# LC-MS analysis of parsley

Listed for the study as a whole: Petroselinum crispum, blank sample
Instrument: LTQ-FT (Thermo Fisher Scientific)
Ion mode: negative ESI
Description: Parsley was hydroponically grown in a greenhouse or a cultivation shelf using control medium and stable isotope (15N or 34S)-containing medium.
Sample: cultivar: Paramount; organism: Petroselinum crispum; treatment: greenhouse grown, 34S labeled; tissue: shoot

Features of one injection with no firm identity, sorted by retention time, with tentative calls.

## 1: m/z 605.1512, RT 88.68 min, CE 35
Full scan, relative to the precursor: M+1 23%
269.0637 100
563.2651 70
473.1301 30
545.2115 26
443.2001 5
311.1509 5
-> The ion is C28H29O15-. A better scan would help confirm this. Some main peaks are unassigned, so the spectrum may be mixed.

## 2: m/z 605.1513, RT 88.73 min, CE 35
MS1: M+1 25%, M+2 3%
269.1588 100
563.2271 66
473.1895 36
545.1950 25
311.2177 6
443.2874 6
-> The ion is C28H29O15-. A better scan would help confirm this. Some main peaks are unassigned, so the spectrum may be mixed.

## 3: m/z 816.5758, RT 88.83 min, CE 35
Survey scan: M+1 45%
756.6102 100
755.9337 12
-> Ion formula probably C44H83NO10P-. Some main peaks are unassigned, so the spectrum may be mixed.

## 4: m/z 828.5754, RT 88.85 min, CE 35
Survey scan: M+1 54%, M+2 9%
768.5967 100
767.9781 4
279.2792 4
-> Ion formula probably C45H83NO10P-.

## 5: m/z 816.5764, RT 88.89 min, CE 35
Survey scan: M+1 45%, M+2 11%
756.4930 100 C41H73O10P-•
-> Ion formula probably C44H83NO10P-.

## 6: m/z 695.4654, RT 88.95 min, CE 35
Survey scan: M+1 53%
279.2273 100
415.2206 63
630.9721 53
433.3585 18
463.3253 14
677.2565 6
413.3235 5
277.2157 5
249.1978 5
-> The ion is C39H68O8P-.

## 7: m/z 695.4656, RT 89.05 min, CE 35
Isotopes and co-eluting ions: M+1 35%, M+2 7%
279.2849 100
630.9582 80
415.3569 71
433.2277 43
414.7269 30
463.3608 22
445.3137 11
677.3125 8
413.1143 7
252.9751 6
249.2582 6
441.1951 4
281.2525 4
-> Ion formula probably C39H68O8P-. Some main peaks are unassigned, so the spectrum may be mixed.

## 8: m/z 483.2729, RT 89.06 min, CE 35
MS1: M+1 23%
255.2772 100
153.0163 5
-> The ion is C22H44O9P-. A better scan would help confirm this. Some main peaks are unassigned, so the spectrum may be mixed.

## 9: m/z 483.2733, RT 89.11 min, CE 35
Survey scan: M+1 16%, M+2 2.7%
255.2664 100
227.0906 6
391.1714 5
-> Ion formula probably C22H44O9P-. A better scan would help confirm this. Some main peaks are unassigned, so the spectrum may be mixed.

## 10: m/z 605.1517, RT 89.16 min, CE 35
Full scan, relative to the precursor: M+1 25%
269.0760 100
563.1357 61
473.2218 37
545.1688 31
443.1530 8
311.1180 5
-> The ion is C28H29O15-. A better scan would help confirm this. Some main peaks are unassigned, so the spectrum may be mixed.

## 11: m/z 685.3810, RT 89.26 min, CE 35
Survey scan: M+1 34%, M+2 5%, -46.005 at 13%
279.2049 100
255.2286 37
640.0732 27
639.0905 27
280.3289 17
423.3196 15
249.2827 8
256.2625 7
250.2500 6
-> Ion formula probably C35H57O13-. A better scan would help confirm this. Some main peaks are unassigned, so the spectrum may be mixed.

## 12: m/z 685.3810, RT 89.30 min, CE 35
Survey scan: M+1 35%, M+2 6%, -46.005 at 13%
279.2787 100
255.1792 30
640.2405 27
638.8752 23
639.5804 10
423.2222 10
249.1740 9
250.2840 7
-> Ion formula probably C35H57O13-. A better scan would help confirm this. Some main peaks are unassigned, so the spectrum may be mixed.

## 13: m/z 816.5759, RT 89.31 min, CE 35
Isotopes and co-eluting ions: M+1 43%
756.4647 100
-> The ion is C44H83NO10P-. Some main peaks are unassigned, so the spectrum may be mixed.

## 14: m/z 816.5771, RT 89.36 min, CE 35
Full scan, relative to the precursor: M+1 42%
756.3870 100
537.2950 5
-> The ion is C44H83NO10P-. A better scan would help confirm this. Some main peaks are unassigned, so the spectrum may be mixed.

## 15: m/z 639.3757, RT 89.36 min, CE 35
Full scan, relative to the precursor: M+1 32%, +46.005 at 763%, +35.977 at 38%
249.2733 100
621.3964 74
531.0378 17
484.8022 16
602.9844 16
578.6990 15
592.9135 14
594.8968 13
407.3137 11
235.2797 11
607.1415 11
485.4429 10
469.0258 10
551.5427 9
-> Ion formula probably C34H55O11-. Another ion of the same compound would help confirm this. Some main peaks are unassigned, so the spectrum may be mixed.

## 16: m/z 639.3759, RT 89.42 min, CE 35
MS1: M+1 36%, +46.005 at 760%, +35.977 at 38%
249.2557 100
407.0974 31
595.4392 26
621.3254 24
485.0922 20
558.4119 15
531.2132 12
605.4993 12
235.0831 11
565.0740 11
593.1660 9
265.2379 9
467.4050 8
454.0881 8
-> Ion formula probably C34H55O11-. Another ion of the same compound would help confirm this. Some main peaks are unassigned, so the spectrum may be mixed.

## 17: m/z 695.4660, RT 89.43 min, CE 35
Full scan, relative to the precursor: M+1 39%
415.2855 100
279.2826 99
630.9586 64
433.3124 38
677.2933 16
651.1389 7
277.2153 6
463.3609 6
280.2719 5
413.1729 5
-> A weak lead: PA 36:4, C39H69O8P, [M-H]-. Some main peaks are unassigned, so the spectrum may be mixed.

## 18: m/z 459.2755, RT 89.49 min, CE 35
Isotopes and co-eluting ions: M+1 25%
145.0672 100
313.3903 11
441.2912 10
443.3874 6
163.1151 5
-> Ion formula probably C27H39O6-.

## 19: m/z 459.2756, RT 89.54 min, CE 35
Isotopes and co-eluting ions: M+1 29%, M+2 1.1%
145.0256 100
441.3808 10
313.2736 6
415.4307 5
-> Ion formula probably C27H39O6-. Some main peaks are unassigned, so the spectrum may be mixed.

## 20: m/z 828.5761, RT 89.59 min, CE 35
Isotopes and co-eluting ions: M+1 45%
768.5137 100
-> Ion formula probably C45H83NO10P-.

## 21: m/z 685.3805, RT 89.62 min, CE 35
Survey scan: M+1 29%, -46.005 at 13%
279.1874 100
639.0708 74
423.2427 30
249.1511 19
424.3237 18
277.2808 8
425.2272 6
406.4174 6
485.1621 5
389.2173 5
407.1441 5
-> Ion formula probably C35H57O13-. A better scan would help confirm this. Some main peaks are unassigned, so the spectrum may be mixed.

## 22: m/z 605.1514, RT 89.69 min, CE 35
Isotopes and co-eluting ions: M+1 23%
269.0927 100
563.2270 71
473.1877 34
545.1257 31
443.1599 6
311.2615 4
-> The ion is C28H29O15-. A better scan would help confirm this. Some main peaks are unassigned, so the spectrum may be mixed.

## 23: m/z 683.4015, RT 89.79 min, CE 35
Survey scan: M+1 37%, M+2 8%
423.3259 100 C29H43O2-
277.3323 51
405.3066 32
255.3096 12
665.3392 8
637.4827 6
261.2695 4
-> Ion formula probably C36H59O12-. Confidence 0.54.

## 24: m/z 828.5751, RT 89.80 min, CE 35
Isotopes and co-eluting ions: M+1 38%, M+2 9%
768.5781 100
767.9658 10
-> Ion formula probably C45H83NO10P-.

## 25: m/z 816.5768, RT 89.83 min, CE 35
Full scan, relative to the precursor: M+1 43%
756.5278 100 C42H77O9P-•
537.3833 5
-> Ion formula probably C44H83NO10P-. Likely class: Glycerophospholipids. Confidence 0.89.

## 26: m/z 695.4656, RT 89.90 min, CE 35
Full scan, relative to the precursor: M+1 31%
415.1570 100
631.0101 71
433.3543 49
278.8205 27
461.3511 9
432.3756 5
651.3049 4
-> The ion is C39H68O8P-. A better scan would help confirm this. Some main peaks are unassigned, so the spectrum may be mixed.

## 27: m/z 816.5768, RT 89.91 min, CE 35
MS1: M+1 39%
756.5323 100 C42H77O9P-•
-> Ion formula probably C44H83NO10P-. Likely class: Glycerophospholipids. Confidence 0.84.

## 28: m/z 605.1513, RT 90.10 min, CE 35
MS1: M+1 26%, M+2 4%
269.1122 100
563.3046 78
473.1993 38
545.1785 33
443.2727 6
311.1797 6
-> Ion formula probably C28H29O15-. A better scan would help confirm this. Some main peaks are unassigned, so the spectrum may be mixed.

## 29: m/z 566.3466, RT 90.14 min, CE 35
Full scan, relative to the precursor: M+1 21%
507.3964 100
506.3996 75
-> The ion is C27H53NO9P-. A better scan would help confirm this. Some main peaks are unassigned, so the spectrum may be mixed.
